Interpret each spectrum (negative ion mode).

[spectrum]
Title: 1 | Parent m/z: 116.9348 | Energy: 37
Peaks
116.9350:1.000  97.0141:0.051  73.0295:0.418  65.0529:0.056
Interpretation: Tentative composition C3H2Br-. Retention 57.1 min.

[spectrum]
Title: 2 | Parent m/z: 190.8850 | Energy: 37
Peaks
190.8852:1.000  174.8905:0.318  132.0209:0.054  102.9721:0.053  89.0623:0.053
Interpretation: Reads as inorganic or metal-containing ion. Estimated probability 0.65. Retention 57.7 min.

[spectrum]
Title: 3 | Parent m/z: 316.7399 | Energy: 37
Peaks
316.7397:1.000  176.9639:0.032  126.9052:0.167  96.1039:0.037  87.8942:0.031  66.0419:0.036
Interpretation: Reads as inorganic or metal-containing ion. Estimated probability 0.65. Retention 58.5 min.

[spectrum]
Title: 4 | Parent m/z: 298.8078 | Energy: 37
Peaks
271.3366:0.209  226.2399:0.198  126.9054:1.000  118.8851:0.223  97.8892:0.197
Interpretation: Reads as inorganic or metal-containing ion. Estimated probability 0.65. Retention 58.7 min.

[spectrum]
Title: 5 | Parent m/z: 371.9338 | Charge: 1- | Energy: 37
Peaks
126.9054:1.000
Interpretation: Reads as inorganic or metal-containing ion. Estimated probability 0.65. Retention 58.7 min.

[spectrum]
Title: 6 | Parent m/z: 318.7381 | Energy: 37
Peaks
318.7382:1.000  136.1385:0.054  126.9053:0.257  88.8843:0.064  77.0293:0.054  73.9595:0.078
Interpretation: Reads as inorganic or metal-containing ion. Estimated probability 0.65. Retention 57.6 min.

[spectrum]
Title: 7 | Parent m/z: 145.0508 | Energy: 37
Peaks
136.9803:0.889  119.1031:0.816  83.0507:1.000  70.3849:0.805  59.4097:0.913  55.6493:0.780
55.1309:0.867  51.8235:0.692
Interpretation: Ion formula C6H9O4-; adduct and structure open. Some main peaks are unassigned, so the spectrum may be mixed. Retention 57.7 min.

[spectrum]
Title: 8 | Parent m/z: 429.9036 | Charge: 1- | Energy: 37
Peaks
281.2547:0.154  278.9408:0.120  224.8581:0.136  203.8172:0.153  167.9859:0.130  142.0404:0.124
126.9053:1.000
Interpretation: Reads as inorganic or metal-containing ion. Estimated probability 0.65. Retention 58.8 min.

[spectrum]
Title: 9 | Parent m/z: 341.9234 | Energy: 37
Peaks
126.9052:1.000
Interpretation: Reads as inorganic or metal-containing ion. Estimated probability 0.65. Retention 58.6 min.

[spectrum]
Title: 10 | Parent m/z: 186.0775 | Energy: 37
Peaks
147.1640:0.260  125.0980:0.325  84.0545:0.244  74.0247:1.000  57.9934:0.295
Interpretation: Ion C8H12NO4-, likely [M-H]- of C8H13NO4; structure open. Class: Carboxylic acids and derivatives. Estimated probability 0.81. Retention 58.1 min.
Peaks:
57.9934: CNO2-
74.0247: C2H4NO2-
Possible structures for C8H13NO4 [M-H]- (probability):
0.15 CC1C(C(=O)O)C1(C)OC(=O)CN
0.85 none of these

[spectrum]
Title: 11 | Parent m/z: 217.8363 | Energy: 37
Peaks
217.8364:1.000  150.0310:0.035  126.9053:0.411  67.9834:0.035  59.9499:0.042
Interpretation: Reads as inorganic or metal-containing ion. Estimated probability 0.65. Retention 57.2 min.

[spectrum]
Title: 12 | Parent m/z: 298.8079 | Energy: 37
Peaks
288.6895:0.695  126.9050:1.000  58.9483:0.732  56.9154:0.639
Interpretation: Reads as inorganic or metal-containing ion. Estimated probability 0.65. Retention 58.3 min.

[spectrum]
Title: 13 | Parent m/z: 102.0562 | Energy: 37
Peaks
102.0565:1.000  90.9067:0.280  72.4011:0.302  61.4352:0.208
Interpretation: Ion formula C4H8NO2-; adduct and structure open. Possibly formed in the source. Retention 58.1 min.

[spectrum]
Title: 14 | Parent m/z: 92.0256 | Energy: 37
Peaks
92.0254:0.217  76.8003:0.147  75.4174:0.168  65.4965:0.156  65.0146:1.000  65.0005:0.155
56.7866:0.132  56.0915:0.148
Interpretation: Ion C4H2N3-, likely [M-H]- of C4H3N3; structure open. A better scan would help confirm this. Estimated probability 0.93. Retention 58.2 min.
Peaks:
65.0146: C3HN2- loss of HCN
92.0254: precursor
Possible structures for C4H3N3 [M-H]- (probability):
0.43 2-(aminomethylidene)propanedinitrile, N#CC(C#N)=CN
0.04 2-aminobut-2-enedinitrile, N#CC=C(N)C#N
0.03 1H-pyrazole-4-carbonitrile, N#Cc1cn[nH]c1
0.50 none of these

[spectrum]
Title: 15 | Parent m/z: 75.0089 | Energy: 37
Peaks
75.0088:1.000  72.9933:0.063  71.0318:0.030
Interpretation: Ion formula C2H3O3-; adduct and structure open. Possibly formed in the source. Retention 57.4 min.

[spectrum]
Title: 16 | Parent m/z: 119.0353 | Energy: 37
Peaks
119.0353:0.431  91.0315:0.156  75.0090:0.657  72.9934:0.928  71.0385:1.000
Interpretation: Ion formula C4H7O4-; adduct and structure open. Estimated probability 1.00. Retention 58.4 min.
Peaks:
72.9934: C2HO3- loss of C2H6O
75.0090: C2H3O3- loss of C2H4O
119.0353: precursor

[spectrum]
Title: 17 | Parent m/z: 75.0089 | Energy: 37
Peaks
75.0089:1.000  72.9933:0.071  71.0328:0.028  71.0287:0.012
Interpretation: Ion formula C2H3O3-; adduct and structure open. Possibly formed in the source. Retention 57.8 min.

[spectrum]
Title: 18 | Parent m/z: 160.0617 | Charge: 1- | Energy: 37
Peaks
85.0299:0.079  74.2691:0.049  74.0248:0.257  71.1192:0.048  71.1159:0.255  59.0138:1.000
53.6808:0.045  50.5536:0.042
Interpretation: Ion formula C6H10NO4-; adduct and structure open. Estimated probability 1.00. Retention 59.0 min.
Peaks:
59.0138: C2H3O2-
74.0248: C2H4NO2- loss of C4H6O2
85.0299: C4H5O2- loss of C2H5NO2

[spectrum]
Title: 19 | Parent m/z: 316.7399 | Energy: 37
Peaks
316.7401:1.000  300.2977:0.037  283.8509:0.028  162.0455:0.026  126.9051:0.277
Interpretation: Reads as inorganic or metal-containing ion. Estimated probability 0.65. Retention 58.1 min.

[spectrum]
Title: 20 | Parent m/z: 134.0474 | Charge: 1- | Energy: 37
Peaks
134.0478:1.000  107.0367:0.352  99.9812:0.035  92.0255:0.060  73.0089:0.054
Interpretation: [M-H]- of C5H5N5; best candidate, uncertain: Adenine, Nc1nc[nH]c2ncnc1-2. Estimated probability 0.66. Retention 57.7 min.
Peaks:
92.0255: C4H2N3- loss of CH2N2
107.0367: C4H3N4- loss of HCN
134.0478: precursor
Possible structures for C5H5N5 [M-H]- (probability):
0.66 Adenine, Nc1nc[nH]c2ncnc1-2
0.05 1H-Pyrazolo[3,4-d]pyrimidin-4-amine, Nc1ncnc2[nH]ncc12
0.29 none of these

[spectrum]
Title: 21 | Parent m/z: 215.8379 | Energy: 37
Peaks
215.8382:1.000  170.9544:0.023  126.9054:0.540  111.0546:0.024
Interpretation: Reads as inorganic or metal-containing ion. Estimated probability 0.65. Retention 57.8 min.

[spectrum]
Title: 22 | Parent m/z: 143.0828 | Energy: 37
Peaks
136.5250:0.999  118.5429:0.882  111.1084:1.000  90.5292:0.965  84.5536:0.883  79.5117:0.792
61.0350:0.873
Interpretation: Ion formula C6H11N2O2-; adduct and structure open. A better scan would help confirm this. Some main peaks are unassigned, so the spectrum may be mixed. Retention 58.4 min.

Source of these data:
Organism or sample type: Mus musculus
Instrument: Thermo Q Exactive Plus Orbitrap
Preparation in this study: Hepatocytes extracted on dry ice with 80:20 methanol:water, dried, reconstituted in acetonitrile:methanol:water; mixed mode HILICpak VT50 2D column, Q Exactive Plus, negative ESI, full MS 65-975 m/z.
Study design: Primary hepatocytes from GLS2 knockout and wild-type mice were compared after a glutamine-free period and 60 min of glutamine resupply. The aim was to find metabolite features altered by GLS2 loss and to test a retention time prediction model for identifying them.
Genotype: GLS2 knockout
Time: 60 min after glutamine
Treatment: 5 mM glutamine resupply after glutamine-free medium
Material: primary hepatocytes
Study: GLS2KO vs WT mouse hepatocytes
Repository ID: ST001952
